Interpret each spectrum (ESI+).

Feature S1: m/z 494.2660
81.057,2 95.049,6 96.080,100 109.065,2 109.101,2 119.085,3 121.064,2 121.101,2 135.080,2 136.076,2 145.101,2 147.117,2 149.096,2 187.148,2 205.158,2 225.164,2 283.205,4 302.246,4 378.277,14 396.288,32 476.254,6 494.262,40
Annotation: Neutral losses: H3PO4 to 396.288. Small ions: 96.080 C6H10N+, 95.049 C6H7O+. It comes off at 6.8 min.

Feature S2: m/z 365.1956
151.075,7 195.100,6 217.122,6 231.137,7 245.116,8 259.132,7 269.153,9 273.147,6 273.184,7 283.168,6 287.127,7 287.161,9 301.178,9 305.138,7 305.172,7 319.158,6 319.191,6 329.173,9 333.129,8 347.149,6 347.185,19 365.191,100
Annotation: Neutral losses: 2 H2O to 329.173, C2H4O2 to 305.172, CH2O2 + H2O to 301.178. Small ions: 151.075 C9H11O2+. It comes off at 7.0 min.

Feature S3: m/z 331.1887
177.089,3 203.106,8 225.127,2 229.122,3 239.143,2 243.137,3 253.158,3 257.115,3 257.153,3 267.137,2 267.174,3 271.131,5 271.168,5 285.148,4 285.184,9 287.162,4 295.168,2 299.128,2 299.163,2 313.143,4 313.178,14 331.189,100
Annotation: Neutral losses: C2H4O2 to 271.168. It comes off at 7.0 min.

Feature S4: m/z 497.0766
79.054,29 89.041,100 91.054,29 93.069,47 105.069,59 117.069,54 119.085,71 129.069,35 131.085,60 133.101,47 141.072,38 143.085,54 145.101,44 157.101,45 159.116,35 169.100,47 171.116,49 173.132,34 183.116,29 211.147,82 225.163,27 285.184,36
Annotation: Small ions: 173.132 C13H17+, 171.116 C13H15+, 169.100 C13H13+, 159.116 C12H15+, 157.101 C12H13+, 145.101 C11H13+, 143.085 C11H11+, 133.101 C10H13+, 131.085 C10H11+, 129.069 C10H9+, 119.085 C9H11+, 117.069 C9H9+, 105.069 C8H9+, 93.069 C7H9+, 91.054 C7H7+, 79.054 C6H7+. It comes off at 7.1 min.

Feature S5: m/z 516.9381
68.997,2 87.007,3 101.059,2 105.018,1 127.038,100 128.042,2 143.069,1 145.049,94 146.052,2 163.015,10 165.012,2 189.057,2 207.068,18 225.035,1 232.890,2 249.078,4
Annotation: Small ions: 145.049 C6H9O4+, 127.038 C6H7O3+. It comes off at 7.1 min.

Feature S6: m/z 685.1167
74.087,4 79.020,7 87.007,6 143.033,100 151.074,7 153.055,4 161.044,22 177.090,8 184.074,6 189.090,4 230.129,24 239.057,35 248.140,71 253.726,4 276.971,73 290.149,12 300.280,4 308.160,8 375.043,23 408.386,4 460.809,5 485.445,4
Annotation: Small ions: 161.044 C6H9O5+, 143.033 C6H7O4+, 87.007 C3H3O3+. It comes off at 7.1 min.

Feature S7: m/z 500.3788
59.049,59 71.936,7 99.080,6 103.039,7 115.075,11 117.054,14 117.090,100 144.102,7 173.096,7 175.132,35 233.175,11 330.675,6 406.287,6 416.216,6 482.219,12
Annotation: [M+NH4]+ of C24H50O9, probably PPG (8), CC(O)COC(C)COC(C)COC(C)COC(C)COC(C)COC(C)COC(C)CO. Class: Organooxygen compounds. It comes off at 7.2 min.
Structure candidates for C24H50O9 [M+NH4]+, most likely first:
  PPG (8), CC(O)COC(C)COC(C)COC(C)COC(C)COC(C)COC(C)COC(C)CO (0.85)
  other (0.15)
Peak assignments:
  59.049 = C3H7O+
  99.080 = C6H11O+
  103.039 = C4H7O3+
  115.075 = C6H11O2+
  117.054 = C5H9O3+
  117.090 = C6H13O2+
  173.096 = C12H13O+
  175.132 = C9H19O3+

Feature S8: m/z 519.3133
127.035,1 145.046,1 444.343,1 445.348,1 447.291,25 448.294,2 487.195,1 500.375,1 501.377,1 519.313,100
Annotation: [M+Na]+ of C24H48O10; best candidate, uncertain: CCCCCCCOCCOCCOCCOCCOCCOCCOCCOCCC(=O)O. It comes off at 7.2 min.
Structure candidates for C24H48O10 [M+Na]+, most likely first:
  CCCCCCCOCCOCCOCCOCCOCCOCCOCCOCCC(=O)O (0.67)
  CC(O)COC(C)COC(C)COC(C)COC(C)COC(C)COC(C)COCCC(=O)O (0.05)
  other (0.28)
Peak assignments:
  447.291 = C21H44NaO8+ (loss of C3H4O2)
  519.313 = C24H48NaO10+ (precursor)

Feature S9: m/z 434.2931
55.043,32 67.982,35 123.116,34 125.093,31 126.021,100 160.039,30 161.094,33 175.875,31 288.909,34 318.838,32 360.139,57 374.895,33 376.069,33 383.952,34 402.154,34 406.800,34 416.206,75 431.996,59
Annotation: Best ion formula, uncertain: C22H44NO5S+. A better scan would help confirm this. It comes off at 7.2 min.

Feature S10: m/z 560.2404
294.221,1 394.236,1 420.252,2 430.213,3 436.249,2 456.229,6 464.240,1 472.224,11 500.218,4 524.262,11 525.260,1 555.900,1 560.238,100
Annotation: Neutral losses: HCl to 524.262, C2H4O2 to 500.218. Tentative formulas, best first: C30H39ClNO7+ (86% of fragment height). It comes off at 7.3 min.

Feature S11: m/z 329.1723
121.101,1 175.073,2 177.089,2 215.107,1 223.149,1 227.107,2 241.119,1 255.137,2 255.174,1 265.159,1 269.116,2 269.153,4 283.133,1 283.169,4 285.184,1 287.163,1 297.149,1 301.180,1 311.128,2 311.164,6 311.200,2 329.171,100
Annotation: Small ions: 121.101 C9H13+. It comes off at 7.3 min.

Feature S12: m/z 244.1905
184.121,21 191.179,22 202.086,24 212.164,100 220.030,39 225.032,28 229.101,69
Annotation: Best ion formula, uncertain: C13H26NO3+. It comes off at 7.3 min.

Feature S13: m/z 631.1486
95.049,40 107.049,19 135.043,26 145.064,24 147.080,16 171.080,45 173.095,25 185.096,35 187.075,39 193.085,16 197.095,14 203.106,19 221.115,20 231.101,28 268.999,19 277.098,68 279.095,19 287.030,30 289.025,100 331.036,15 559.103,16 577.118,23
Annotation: Small ions: 107.049 C7H7O+, 95.049 C6H7O+. Tentative formulas, best first: C20H32N4O17P+ (96% of fragment height). It comes off at 7.3 min.

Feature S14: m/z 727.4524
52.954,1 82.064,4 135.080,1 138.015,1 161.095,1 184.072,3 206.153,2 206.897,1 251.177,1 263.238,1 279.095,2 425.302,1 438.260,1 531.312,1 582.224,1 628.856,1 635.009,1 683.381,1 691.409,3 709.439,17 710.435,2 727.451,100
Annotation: Likely formula C41H62N2O9 ([M+H]+, ion C41H63N2O9+). A better scan would help confirm this. It comes off at 7.3 min.
Peak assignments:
  82.064 = C5H8N+
  135.080 = C9H11O+
  161.095 = C11H13O+
  184.072 = C9H12O4+•
  206.153 = C13H20NO+
  251.177 = C19H23+
  425.302 = C28H41O3+
  709.439 = C41H61N2O8+ (loss of H2O)
  727.451 = C41H63N2O9+ (precursor)

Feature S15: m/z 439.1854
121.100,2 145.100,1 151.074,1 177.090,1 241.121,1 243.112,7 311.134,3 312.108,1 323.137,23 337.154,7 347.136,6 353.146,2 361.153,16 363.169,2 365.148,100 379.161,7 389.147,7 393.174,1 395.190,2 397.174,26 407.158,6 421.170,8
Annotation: Likely formula C24H26N2O6 ([M+H]+, ion C24H27N2O6+). It comes off at 7.4 min.
Peak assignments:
  243.112 = C14H15N2O2+
  323.137 = C19H19N2O3+
  337.154 = C20H21N2O3+
  361.153 = C22H21N2O3+ (loss of C2H6O3)
  365.148 = C21H21N2O4+ (loss of C3H6O2)
  397.174 = C22H25N2O5+ (loss of C2H2O)
  407.158 = C23H23N2O5+ (loss of CH4O)

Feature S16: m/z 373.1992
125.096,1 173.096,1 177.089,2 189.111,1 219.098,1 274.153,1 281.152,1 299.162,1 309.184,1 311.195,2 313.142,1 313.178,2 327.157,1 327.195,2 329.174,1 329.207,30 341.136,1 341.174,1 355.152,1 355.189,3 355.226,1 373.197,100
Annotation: Neutral losses: H2O to 355.189, CO2 to 329.207. It comes off at 7.4 min.

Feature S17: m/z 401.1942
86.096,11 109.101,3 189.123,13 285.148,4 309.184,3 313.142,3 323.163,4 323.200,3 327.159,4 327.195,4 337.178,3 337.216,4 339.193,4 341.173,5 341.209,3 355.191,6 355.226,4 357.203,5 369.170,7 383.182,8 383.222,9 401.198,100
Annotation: Neutral losses: H2O to 383.182, CO2 to 357.203. Small ions: 109.101 C8H13+, 86.096 C5H12N+. It comes off at 7.4 min.

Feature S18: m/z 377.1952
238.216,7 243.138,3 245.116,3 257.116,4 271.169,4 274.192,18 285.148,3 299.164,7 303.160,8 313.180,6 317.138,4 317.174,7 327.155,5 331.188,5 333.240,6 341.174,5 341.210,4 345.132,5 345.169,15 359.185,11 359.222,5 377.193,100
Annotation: Likely formula C21H28O6 ([M+H]+, ion C21H29O6+). It comes off at 7.4 min.

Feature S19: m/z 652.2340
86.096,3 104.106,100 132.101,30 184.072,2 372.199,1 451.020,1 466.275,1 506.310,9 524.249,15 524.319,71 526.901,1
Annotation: Small ions: 132.101 C6H14NO2+, 104.106 C5H14NO+. It comes off at 7.4 min.

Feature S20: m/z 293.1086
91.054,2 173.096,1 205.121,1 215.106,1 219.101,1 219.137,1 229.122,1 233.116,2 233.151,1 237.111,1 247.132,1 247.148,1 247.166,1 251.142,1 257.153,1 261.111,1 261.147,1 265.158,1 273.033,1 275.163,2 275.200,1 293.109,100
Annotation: Small ions: 91.054 C7H7+. It comes off at 7.5 min.

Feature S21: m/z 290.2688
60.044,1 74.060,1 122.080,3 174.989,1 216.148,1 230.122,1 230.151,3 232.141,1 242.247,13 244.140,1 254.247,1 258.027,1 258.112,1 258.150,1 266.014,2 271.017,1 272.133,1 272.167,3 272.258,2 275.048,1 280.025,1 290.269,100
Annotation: Likely formula C16H35NO3 ([M+H]+, ion C16H36NO3+). It comes off at 7.5 min.
Peak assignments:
  60.044 = C2H6NO+
  74.060 = C3H8NO+
  122.080 = C4H12NO3+
  242.247 = C15H32NO+ (loss of CH4O2)
  254.247 = C16H32NO+ (loss of 2 H2O)
  272.258 = C16H34NO2+ (loss of H2O)
  290.269 = C16H36NO3+ (precursor)

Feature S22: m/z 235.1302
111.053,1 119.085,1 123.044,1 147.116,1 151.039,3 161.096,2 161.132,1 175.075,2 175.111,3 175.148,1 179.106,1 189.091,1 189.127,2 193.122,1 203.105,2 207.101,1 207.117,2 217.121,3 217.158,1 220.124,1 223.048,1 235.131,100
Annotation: Best ion formula, uncertain: C12H20NaO3+. It comes off at 7.5 min.

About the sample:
Source given for the study: environmental samples
MS platform: LTQ Orbitrap Elite
This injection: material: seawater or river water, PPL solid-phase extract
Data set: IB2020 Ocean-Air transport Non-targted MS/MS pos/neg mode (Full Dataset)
